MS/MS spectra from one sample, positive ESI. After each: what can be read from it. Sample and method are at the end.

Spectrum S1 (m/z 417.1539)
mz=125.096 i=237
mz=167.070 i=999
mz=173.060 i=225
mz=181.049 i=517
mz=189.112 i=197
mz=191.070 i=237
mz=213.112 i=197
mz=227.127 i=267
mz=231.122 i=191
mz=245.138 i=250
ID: Tentative composition C22H25O8+. Confidence 0.56. tR 3.8 min.
Assigned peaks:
  125.096 = C8H13O+
  167.070 = C9H11O3+
  173.060 = C11H9O2+
  181.049 = C9H9O4+
  189.112 = C9H17O4+
  191.070 = C11H11O3+
  213.112 = C11H17O4+
  227.127 = C12H19O4+
  231.122 = C11H19O5+

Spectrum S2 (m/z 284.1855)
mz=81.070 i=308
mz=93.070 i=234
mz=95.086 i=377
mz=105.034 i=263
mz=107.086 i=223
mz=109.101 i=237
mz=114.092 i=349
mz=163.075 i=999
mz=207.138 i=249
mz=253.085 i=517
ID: Composition C15H26NO4+; not identified further. Confidence 0.91. tR 3.8 min.
Assigned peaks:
  81.070 = C6H9+
  93.070 = C7H9+
  95.086 = C7H11+
  105.034 = C7H5O+
  107.086 = C8H11+
  109.101 = C8H13+
  207.138 = C13H19O2+ (C2H7NO2 lost)

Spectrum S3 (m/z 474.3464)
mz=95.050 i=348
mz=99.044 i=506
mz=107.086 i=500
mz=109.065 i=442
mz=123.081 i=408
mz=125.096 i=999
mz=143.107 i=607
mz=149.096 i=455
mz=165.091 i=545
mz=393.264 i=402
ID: Fragments with one fitting formula: 149.096 C10H13O+, 143.107 C8H15O2+, 125.096 C8H13O+, 123.081 C8H11O+, 109.065 C7H9O+, 107.086 C8H11+, 99.044 C5H7O2+, 95.050 C6H7O+. tR 3.7 min.

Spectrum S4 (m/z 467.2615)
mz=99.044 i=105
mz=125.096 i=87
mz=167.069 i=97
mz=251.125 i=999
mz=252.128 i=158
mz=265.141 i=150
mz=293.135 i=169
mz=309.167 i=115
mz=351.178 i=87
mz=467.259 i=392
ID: Fragments with one fitting formula: 125.096 C8H13O+, 99.044 C5H7O2+. Ranked ion formulas (unconfirmed): C23H40NaO8+ (score 0.17, explains 94%). tR 3.7 min.

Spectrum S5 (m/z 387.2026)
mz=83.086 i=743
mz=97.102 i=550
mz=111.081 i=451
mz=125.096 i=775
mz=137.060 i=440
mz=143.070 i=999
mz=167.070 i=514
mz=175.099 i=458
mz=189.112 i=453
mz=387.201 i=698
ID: Tentative composition C19H31O8+. This scan alone may not settle the call. Confidence 0.64. tR 3.6 min.
Assigned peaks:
  83.086 = C6H11+
  97.102 = C7H13+
  111.081 = C7H11O+
  125.096 = C8H13O+
  137.060 = C8H9O2+
  143.070 = C7H11O3+
  167.070 = C9H11O3+
  189.112 = C9H17O4+
  387.201 = C19H31O8+ (precursor)

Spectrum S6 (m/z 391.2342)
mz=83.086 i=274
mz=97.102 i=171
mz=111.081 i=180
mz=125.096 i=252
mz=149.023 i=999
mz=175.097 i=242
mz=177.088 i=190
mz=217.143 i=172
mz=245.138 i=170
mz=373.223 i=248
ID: Tentative composition C19H35O8+. tR 3.6 min.
Assigned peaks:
  83.086 = C6H11+
  97.102 = C7H13+
  111.081 = C7H11O+
  125.096 = C8H13O+
  149.023 = C8H5O3+
  175.097 = C8H15O4+
  217.143 = C11H21O4+
  245.138 = C12H21O5+
  373.223 = C19H33O7+ (H2O lost)

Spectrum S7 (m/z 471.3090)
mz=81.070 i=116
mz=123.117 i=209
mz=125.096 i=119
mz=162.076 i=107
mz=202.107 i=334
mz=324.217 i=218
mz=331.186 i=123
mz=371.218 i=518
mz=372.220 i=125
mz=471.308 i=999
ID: Tentative composition C24H43N2O7+. Confidence 0.78. tR 3.7 min.
Assigned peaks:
  81.070 = C6H9+
  123.117 = C9H15+
  125.096 = C8H13O+
  162.076 = C6H12NO4+
  202.107 = C9H16NO4+
  324.217 = C18H30NO4+
  331.186 = C15H27N2O6+
  371.218 = C18H31N2O6+
  471.308 = C24H43N2O7+ (precursor)

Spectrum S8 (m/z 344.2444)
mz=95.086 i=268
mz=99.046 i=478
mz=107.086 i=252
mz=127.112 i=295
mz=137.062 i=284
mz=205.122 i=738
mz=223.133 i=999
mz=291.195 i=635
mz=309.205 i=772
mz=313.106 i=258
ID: Tentative composition C18H34NO5+. This scan alone may not settle the call. Some main peaks are unassigned, so the spectrum may be mixed. tR 3.7 min.

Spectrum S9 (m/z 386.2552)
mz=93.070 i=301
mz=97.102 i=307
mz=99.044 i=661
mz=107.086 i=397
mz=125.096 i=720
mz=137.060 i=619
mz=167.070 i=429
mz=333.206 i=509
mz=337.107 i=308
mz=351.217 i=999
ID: Fragments with one fitting formula: 125.096 C8H13O+, 107.086 C8H11+, 99.044 C5H7O2+, 97.102 C7H13+, 93.070 C7H9+. Ranked ion formulas (unconfirmed): C20H36NO6+ (score 0.27, explains 91%). tR 3.8 min.

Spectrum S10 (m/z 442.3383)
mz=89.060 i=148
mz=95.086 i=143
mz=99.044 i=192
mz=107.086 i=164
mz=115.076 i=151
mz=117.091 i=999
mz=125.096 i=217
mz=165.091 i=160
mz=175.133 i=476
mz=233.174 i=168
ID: Likely PPG (7), CC(O)COC(C)COC(C)COC(C)COC(C)COC(C)COC(C)CO or a close isomer (C21H44O8, [M+NH4]+). Class: Organooxygen compounds. Confidence 0.79. tR 3.7 min.
Possible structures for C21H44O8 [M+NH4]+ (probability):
  PPG (7), CC(O)COC(C)COC(C)COC(C)COC(C)COC(C)COC(C)CO, p=43%
  OCCCOCCCOCCCOCCCOCCCOCCCOCCCO, p=10%
  CC(O)COCC(C)OCC(C)OCC(C)OCC(C)OCC(C)OCC(C)O, p=7%
  none of these, p=40%
Assigned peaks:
  89.060 = C4H9O2+
  95.086 = C7H11+
  99.044 = C5H7O2+
  107.086 = C8H11+
  115.076 = C6H11O2+
  117.091 = C6H13O2+
  125.096 = C8H13O+
  165.091 = C10H13O2+
  175.133 = C9H19O3+
  233.174 = C12H25O4+

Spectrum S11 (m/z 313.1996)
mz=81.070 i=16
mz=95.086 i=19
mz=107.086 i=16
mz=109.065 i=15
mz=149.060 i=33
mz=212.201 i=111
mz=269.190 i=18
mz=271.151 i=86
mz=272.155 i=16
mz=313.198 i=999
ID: Fragments with one fitting formula: 109.065 C7H9O+, 107.086 C8H11+, 95.086 C7H11+, 81.070 C6H9+. tR 3.7 min.

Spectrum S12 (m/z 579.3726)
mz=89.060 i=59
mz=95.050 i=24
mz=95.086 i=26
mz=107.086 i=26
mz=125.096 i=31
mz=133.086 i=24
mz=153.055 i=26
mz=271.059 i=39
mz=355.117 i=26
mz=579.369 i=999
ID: Tentative composition C27H56NaO11+. Another ion of the same compound would help confirm this. tR 3.7 min.

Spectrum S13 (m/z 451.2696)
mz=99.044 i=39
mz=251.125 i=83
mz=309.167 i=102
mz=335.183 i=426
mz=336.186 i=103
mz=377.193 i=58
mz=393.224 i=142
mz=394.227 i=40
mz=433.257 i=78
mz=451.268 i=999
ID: Tentative composition C25H39O7+. This scan alone may not settle the call. tR 3.7 min.

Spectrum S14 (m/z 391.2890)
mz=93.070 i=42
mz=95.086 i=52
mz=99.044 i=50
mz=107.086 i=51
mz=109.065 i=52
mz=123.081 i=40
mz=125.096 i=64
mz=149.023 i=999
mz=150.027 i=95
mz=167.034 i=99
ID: Fragments with one fitting formula: 125.096 C8H13O+, 109.065 C7H9O+, 107.086 C8H11+, 95.086 C7H11+. tR 3.7 min.

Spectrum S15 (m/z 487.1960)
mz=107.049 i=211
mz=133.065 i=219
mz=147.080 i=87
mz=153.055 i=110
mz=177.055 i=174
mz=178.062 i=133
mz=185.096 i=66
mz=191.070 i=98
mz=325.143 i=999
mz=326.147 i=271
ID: Losses from the precursor: C6H10O5 to 325.143. Ranked ion formulas (unconfirmed): C26H31O9+ (score 0.88, explains 92%). Under C26H31O9+: main product ions: 325.143 C20H21O4+, 191.070 C11H11O3+, 185.096 C13H13O+, 177.055 C10H9O3+, 153.055 C8H9O3+, 147.080 C10H11O+, 133.065 C9H9O+, 107.049 C7H7O+. tR 3.7 min.

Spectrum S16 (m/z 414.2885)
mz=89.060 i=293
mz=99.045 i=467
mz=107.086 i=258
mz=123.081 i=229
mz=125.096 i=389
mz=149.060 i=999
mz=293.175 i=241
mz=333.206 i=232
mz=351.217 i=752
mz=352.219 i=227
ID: Fragments with one fitting formula: 125.096 C8H13O+, 123.081 C8H11O+, 107.086 C8H11+, 99.045 C5H7O2+, 89.060 C4H9O2+. Often a marker: 89.060 (polyethylene glycol unit); isomers are possible. tR 3.7 min.

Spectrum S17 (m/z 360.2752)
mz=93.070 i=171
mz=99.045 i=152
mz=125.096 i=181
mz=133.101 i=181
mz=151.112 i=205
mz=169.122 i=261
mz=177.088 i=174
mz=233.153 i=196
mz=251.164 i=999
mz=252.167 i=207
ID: Tentative composition C19H38NO5+. This spectrum alone may not be enough to confirm it. Confidence 0.55. tR 3.6 min.
Assigned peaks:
  93.070 = C7H9+
  99.045 = C5H7O2+
  125.096 = C8H13O+
  151.112 = C10H15O+
  169.122 = C10H17O2+

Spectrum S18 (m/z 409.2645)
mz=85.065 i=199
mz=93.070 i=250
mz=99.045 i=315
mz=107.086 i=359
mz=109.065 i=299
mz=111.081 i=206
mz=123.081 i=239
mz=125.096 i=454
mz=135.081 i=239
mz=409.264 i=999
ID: Fragments with one fitting formula: 135.081 C9H11O+, 125.096 C8H13O+, 123.081 C8H11O+, 111.081 C7H11O+, 109.065 C7H9O+, 107.086 C8H11+, 99.045 C5H7O2+, 93.070 C7H9+, 85.065 C5H9O+. tR 3.6 min.

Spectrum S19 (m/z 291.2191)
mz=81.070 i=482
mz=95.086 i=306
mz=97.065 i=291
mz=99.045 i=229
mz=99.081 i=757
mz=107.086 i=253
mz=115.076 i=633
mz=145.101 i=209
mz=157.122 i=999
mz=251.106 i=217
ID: Fragments with one fitting formula: 99.081 C6H11O+, 81.070 C6H9+. tR 3.7 min.

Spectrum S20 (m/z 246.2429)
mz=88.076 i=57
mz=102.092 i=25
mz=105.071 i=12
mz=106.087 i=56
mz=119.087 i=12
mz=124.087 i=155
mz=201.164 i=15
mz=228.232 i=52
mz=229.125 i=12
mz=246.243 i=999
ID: Composition C14H32NO2+; not identified further. Confidence 0.97. tR 3.7 min.
Assigned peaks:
  228.232 = C14H30NO+ (H2O lost)
  246.243 = C14H32NO2+ (precursor)

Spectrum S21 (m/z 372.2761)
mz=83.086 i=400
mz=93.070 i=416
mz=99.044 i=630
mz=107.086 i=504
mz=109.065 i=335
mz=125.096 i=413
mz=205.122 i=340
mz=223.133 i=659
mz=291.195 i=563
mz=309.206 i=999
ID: Tentative composition C20H38NO5+. This scan alone may not settle the call. Confidence 0.59. tR 3.7 min.
Assigned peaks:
  83.086 = C6H11+
  93.070 = C7H9+
  99.044 = C5H7O2+
  107.086 = C8H11+
  109.065 = C7H9O+
  125.096 = C8H13O+
  291.195 = C18H27O3+ (C2H11NO2 lost)
  309.206 = C18H29O4+ (C2H9NO lost)

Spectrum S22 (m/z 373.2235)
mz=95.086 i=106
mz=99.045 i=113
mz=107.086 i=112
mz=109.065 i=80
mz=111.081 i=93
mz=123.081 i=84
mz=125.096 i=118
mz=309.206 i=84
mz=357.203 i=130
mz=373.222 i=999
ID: Tentative composition C19H33O7+. This spectrum alone may not be enough to confirm it. Confidence 0.54. tR 3.7 min.
Assigned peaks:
  95.086 = C7H11+
  99.045 = C5H7O2+
  107.086 = C8H11+
  109.065 = C7H9O+
  111.081 = C7H11O+
  123.081 = C8H11O+
  125.096 = C8H13O+
  309.206 = C18H29O4+ (CH2O2 + H2O lost)
  373.222 = C19H33O7+ (precursor)

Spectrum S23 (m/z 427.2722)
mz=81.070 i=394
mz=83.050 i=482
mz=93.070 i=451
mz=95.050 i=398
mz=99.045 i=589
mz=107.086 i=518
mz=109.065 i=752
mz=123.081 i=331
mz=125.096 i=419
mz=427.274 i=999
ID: Fragments with one fitting formula: 125.096 C8H13O+, 123.081 C8H11O+, 109.065 C7H9O+, 107.086 C8H11+, 99.045 C5H7O2+, 95.050 C6H7O+, 93.070 C7H9+, 83.050 C5H7O+, 81.070 C6H9+. tR 3.6 min.

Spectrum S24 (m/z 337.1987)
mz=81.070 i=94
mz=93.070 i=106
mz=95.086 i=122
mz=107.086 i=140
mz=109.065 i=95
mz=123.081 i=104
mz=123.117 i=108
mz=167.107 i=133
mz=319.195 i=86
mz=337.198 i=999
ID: Tentative composition C17H30NaO5+. Another ion of the same compound would help confirm this. Confidence 0.67. tR 3.8 min.
Assigned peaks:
  81.070 = C6H9+
  93.070 = C7H9+
  95.086 = C7H11+
  107.086 = C8H11+
  109.065 = C7H9O+
  123.081 = C8H11O+
  123.117 = C9H15+
  167.107 = C10H15O2+
  337.198 = C17H30NaO5+ (precursor)

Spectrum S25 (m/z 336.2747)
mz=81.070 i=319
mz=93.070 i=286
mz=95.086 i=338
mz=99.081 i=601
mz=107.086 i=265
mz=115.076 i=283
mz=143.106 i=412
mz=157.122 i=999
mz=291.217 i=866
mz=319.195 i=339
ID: Losses from the precursor: C2H7N to 291.217. Ranked ion formulas (unconfirmed): C17H38NO5+ (score 0.64, explains 87%). Under C17H38NO5+: main product ions: 291.217 C15H31O5+, 157.122 C9H17O2+, 143.106 C8H15O2+, 115.076 C6H11O2+, 107.086 C8H11+, 99.081 C6H11O+, 95.086 C7H11+, 93.070 C7H9+, 81.070 C6H9+. tR 3.7 min.

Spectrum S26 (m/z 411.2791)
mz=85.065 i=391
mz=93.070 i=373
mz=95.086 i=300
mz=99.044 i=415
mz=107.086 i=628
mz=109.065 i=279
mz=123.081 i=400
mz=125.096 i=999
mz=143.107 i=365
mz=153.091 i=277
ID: Fragments with one fitting formula: 143.107 C8H15O2+, 125.096 C8H13O+, 123.081 C8H11O+, 109.065 C7H9O+, 107.086 C8H11+, 99.044 C5H7O2+, 95.086 C7H11+, 93.070 C7H9+, 85.065 C5H9O+. tR 3.7 min.

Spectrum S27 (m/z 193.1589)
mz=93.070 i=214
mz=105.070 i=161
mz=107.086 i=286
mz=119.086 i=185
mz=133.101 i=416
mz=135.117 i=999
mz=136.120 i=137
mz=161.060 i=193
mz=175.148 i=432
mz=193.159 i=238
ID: Ion C13H21O+, likely [M+H]+ of C13H20O; structure open. Confidence 0.80. tR 3.6 min.
Possible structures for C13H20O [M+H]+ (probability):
  Ionone, CC(=O)C=CC1C(C)=CCCC1(C)C, p=10%
  1-(3-methyl-6-prop-1-en-2-ylcyclohex-2-en-1-yl)propan-2-one, C=C(C)C1CCC(C)=CC1CC(C)=O, p=5%
  pseudoionone, CC(=O)C=CC=C(C)CCC=C(C)C, p=4%
  none of these, p=81%
Assigned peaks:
  93.070 = C7H9+
  105.070 = C8H9+ (C5H12O lost)
  107.086 = C8H11+ (C5H10O lost)
  119.086 = C9H11+ (C4H10O lost)
  135.117 = C10H15+ (C3H6O lost)
  175.148 = C13H19+ (H2O lost)
  193.159 = C13H21O+ (precursor)

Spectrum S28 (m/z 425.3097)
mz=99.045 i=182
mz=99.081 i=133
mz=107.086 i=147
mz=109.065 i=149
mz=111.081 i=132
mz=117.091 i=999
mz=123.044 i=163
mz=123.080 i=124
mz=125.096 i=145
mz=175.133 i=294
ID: Likely PPG (7), CC(O)COC(C)COC(C)COC(C)COC(C)COC(C)COC(C)CO or a close isomer (C21H44O8, [M+H]+). Class: Organooxygen compounds. Confidence 0.76. tR 3.6 min.
Possible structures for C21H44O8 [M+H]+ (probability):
  PPG (7), CC(O)COC(C)COC(C)COC(C)COC(C)COC(C)COC(C)CO, p=33%
  OCCCOCCCOCCCOCCCOCCCOCCCOCCCO, p=5%
  CC(O)COCC(C)OCC(C)OCC(C)OCC(C)OCC(C)OCC(C)O, p=4%
  none of these, p=58%
Assigned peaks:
  99.045 = C5H7O2+
  99.081 = C6H11O+
  107.086 = C8H11+
  109.065 = C7H9O+
  111.081 = C7H11O+
  117.091 = C6H13O2+
  123.044 = C7H7O2+
  123.080 = C8H11O+
  125.096 = C8H13O+
  175.133 = C9H19O3+

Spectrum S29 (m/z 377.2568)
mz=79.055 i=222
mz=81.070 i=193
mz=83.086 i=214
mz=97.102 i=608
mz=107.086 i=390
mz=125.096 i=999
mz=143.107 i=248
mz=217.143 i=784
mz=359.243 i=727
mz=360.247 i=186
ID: Fragments with one fitting formula: 143.107 C8H15O2+, 125.096 C8H13O+, 107.086 C8H11+, 97.102 C7H13+, 83.086 C6H11+, 81.070 C6H9+, 79.055 C6H7+. tR 3.7 min.

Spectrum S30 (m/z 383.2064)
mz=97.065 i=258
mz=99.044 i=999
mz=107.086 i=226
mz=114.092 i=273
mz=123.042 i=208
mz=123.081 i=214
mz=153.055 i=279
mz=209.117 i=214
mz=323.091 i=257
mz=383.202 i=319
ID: Tentative composition C20H31O7+. Another ion of the same compound would help confirm this. Confidence 0.70. tR 3.5 min.
Assigned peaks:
  97.065 = C6H9O+
  99.044 = C5H7O2+
  107.086 = C8H11+
  123.081 = C8H11O+
  153.055 = C8H9O3+
  209.117 = C12H17O3+

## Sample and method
Source given for the study: environmental samples
Acquired on: Q Exactive
Study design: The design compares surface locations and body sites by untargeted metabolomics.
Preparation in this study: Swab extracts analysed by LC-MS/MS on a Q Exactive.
Material: car surface swab
Area: Driver
Data set: MS Human habitat Group 3
Tags: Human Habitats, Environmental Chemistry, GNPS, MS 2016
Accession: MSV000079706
